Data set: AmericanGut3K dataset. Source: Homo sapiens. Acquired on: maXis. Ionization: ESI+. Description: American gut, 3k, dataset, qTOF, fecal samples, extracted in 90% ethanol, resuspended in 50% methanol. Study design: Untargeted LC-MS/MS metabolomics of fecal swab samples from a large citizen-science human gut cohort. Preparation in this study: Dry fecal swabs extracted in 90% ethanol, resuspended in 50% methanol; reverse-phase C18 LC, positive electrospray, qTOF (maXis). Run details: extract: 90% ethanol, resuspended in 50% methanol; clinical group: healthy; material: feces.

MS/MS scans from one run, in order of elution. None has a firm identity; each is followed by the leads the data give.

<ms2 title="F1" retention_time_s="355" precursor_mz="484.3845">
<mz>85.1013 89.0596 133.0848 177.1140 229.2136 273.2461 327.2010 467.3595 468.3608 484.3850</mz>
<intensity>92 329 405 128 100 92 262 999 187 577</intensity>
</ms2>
Tentatively CCCCCCCCCCOCCOCCOCCOCCOCCOCCOCCO or a related isomer (C24H50O8, [M+NH4]+). Class: Organooxygen compounds.
Possible structures for C24H50O8 [M+NH4]+ (probability): CCCCCCCCCCOCCOCCOCCOCCOCCOCCOCCO, p=57% | CC(C)CCCCCCCOCCOCCOCCOCCOCCOCCOCCO, p=6% | none of these, p=37%
Peak assignments: 484.3850 precursor | 467.3595 C24H51O8+ loss of NH3 | 327.2010 C14H31O8+ | 177.1140 C11H15NO+• | 89.0596 C4H9O2+ | 85.1013 C6H13+

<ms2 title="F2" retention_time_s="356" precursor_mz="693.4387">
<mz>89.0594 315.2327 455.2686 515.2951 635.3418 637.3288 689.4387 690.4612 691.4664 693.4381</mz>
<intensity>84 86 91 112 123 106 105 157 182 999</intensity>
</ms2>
Small ions: 89.0594 C4H9O2+. Commonly read as 89.0594 (polyethylene glycol unit), though other structures fit.

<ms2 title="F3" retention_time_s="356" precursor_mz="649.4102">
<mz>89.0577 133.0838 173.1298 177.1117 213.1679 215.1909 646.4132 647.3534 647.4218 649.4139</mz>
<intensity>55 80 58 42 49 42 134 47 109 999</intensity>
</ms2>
Ion formula probably C31H62NaO12+. Another ion of the same compound would help confirm this.

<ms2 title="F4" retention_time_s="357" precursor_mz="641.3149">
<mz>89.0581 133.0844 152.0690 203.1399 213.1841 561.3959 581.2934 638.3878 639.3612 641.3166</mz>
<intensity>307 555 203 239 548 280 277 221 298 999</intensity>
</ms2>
Mass differences fit C2H4O2 to 581.2934.

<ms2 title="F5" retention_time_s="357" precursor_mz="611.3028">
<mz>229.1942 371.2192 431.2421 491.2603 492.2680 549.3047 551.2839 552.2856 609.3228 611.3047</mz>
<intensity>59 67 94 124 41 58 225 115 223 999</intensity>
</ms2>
Ion formula probably C29H48NaO12+. A better scan would help confirm this.
Peak assignments: 611.3047 precursor | 549.3047 C28H46NaO9+ loss of CH2O3 | 431.2421 C23H36NaO6+ | 371.2192 C21H32NaO4+ | 229.1942 C17H25+

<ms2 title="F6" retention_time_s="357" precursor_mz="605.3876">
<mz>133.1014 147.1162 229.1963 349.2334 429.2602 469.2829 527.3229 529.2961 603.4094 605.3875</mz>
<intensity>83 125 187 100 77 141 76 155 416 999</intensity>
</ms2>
Ion formula C29H58NaO11+; adduct and structure open. Another ion of the same compound would help confirm this.

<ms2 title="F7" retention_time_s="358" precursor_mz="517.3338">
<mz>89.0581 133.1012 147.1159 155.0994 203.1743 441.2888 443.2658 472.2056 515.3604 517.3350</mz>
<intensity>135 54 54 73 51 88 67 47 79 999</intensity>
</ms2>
Small ions: 147.1159 C11H15+.

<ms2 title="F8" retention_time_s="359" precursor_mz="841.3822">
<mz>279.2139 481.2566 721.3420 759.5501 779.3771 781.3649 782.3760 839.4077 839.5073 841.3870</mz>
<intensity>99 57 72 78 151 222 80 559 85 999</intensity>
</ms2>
Ion formula probably C41H54N8NaO10+. A better scan would help confirm this.

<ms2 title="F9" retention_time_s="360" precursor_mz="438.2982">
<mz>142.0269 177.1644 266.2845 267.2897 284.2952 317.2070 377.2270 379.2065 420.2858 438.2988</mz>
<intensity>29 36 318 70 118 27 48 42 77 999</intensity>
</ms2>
Tentatively the lipid LPE O-16:1 (C21H44NO6P, [M+H]+).
Peak assignments: 438.2988 precursor | 420.2858 C21H43NO5P+ loss of H2O | 284.2952 C18H38NO+ | 266.2845 C18H36N+ | 177.1644 C13H21+ | 142.0269 C2H9NO4P+

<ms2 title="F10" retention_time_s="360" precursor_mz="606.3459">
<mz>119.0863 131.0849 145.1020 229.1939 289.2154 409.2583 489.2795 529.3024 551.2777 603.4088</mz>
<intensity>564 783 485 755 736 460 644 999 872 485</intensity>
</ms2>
Ion formula probably C29H52NO12+. A better scan would help confirm this.
Peak assignments: 529.3024 C27H45O10+ loss of C2H7NO2 | 409.2583 C23H37O6+ | 289.2154 C19H29O2+ | 229.1939 C17H25+ | 131.0849 C10H11+ | 119.0863 C9H11+

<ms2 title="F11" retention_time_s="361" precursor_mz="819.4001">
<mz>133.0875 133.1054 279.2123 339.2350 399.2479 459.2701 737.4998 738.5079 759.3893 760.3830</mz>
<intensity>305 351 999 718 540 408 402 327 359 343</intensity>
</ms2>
Ion formula probably C39H63O18+. A better scan would help confirm this.

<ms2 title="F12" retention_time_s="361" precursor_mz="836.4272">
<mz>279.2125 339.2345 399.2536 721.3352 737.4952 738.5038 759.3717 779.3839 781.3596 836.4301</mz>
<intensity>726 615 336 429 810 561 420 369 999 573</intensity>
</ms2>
Ion formula probably C39H66NO18+. Another ion of the same compound would help confirm this.

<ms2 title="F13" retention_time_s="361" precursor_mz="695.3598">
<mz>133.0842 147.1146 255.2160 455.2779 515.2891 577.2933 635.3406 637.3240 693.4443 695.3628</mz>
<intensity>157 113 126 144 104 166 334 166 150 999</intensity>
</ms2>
Ion formula probably C36H55O13+. A better scan would help confirm this.

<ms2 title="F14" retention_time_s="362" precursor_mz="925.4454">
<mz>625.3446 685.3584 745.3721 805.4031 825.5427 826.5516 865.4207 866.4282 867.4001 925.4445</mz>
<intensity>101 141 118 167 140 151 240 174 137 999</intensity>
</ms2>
Ion formula probably C44H70NaO19+. A better scan would help confirm this.
Peak assignments: 925.4445 precursor | 805.4031 C42H61O15+ | 745.3721 C38H58NaO13+ | 625.3446 C29H53O14+

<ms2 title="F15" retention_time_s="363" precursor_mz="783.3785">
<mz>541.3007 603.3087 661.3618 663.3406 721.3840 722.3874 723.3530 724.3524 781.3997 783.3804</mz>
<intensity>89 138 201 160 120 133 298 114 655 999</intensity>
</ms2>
Mass differences fit C2H4O2 to 723.3530.

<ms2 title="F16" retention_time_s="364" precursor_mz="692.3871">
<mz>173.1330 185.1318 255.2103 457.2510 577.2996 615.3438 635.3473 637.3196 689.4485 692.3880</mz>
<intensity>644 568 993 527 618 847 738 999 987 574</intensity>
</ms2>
Ion formula probably C33H58NO14+. A better scan would help confirm this.
Peak assignments: 692.3880 precursor | 635.3473 C30H53NO13+• | 577.2996 C31H45O10+ | 255.2103 C19H27+ | 185.1318 C14H17+ | 173.1330 C13H17+

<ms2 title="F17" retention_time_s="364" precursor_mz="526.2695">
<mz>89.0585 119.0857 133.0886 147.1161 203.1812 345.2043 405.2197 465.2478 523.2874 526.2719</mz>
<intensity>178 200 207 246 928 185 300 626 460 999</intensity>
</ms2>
Small ions: 147.1161 C11H15+, 119.0857 C9H11+, 89.0585 C4H9O2+. Commonly read as 89.0585 (polyethylene glycol unit), though other structures fit.

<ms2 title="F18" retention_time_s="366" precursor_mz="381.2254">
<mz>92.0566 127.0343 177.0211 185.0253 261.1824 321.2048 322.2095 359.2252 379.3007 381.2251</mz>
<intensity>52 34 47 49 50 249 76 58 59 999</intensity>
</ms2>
Ion formula probably C19H34NaO6+. A better scan would help confirm this.

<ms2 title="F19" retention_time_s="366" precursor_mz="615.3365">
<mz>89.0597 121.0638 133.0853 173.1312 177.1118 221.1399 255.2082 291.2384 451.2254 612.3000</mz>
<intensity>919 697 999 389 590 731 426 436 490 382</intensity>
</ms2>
Ion formula probably C31H51O12+. A better scan would help confirm this.

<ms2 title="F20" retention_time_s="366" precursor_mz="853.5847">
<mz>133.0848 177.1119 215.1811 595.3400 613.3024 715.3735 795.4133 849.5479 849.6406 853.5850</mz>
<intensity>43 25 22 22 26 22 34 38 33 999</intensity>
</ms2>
Ion formula probably C42H86NaO15+. Another ion of the same compound would help confirm this.

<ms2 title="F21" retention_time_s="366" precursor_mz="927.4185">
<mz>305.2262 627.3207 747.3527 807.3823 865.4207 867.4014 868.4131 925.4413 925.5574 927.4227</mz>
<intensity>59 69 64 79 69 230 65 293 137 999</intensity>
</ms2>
Mass differences fit C6H12O6 to 747.3527.

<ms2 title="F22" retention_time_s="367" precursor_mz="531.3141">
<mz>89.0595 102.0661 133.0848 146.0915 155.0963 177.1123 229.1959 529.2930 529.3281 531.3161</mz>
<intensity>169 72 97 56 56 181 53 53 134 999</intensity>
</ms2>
Small ions: 146.0915 C5H12N3O2+, 89.0595 C4H9O2+. Commonly read as 89.0595 (polyethylene glycol unit), though other structures fit.

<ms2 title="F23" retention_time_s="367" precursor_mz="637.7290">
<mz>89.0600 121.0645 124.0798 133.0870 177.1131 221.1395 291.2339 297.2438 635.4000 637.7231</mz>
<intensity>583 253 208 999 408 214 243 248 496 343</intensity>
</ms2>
Small ions: 89.0600 C4H9O2+. Commonly read as 89.0600 (polyethylene glycol unit), though other structures fit.

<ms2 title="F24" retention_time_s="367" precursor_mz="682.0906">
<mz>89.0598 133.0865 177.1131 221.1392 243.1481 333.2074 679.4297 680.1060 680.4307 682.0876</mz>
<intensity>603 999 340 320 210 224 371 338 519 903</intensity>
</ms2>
Small ions: 89.0598 C4H9O2+. Commonly read as 89.0598 (polyethylene glycol unit), though other structures fit.

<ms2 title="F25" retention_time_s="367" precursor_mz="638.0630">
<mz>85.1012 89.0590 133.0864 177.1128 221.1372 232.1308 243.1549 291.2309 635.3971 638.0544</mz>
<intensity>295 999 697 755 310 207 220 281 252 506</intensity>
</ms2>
Small ions: 89.0590 C4H9O2+, 85.1012 C6H13+. Commonly read as 89.0590 (polyethylene glycol unit), though other structures fit.

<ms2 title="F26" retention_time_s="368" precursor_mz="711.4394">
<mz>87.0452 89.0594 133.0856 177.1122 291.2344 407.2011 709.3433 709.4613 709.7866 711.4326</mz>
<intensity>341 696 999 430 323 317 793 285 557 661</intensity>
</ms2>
Small ions: 89.0594 C4H9O2+. Commonly read as 89.0594 (polyethylene glycol unit), though other structures fit.

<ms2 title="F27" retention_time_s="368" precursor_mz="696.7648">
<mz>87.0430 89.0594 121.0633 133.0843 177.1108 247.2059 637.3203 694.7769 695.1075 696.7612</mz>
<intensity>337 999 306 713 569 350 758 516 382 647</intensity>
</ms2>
Small ions: 89.0594 C4H9O2+, 87.0430 C4H7O2+. Commonly read as 89.0594 (polyethylene glycol unit), though other structures fit.

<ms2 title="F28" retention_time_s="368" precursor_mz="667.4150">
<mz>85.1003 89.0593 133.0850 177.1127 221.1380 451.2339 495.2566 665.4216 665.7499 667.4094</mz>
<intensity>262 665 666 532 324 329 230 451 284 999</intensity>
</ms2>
Small ions: 89.0593 C4H9O2+, 85.1003 C6H13+. Commonly read as 89.0593 (polyethylene glycol unit), though other structures fit.

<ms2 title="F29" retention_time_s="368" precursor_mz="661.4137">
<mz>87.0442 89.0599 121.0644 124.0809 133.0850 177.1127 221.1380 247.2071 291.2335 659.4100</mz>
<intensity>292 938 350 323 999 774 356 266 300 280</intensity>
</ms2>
Small ions: 89.0599 C4H9O2+, 87.0442 C4H7O2+. Commonly read as 89.0599 (polyethylene glycol unit), though other structures fit.

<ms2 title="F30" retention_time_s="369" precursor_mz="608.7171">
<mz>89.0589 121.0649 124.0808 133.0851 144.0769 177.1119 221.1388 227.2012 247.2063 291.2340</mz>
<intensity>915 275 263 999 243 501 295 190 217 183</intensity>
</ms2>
Small ions: 121.0649 C8H9O+, 89.0589 C4H9O2+. Commonly read as 89.0589 (polyethylene glycol unit), though other structures fit.
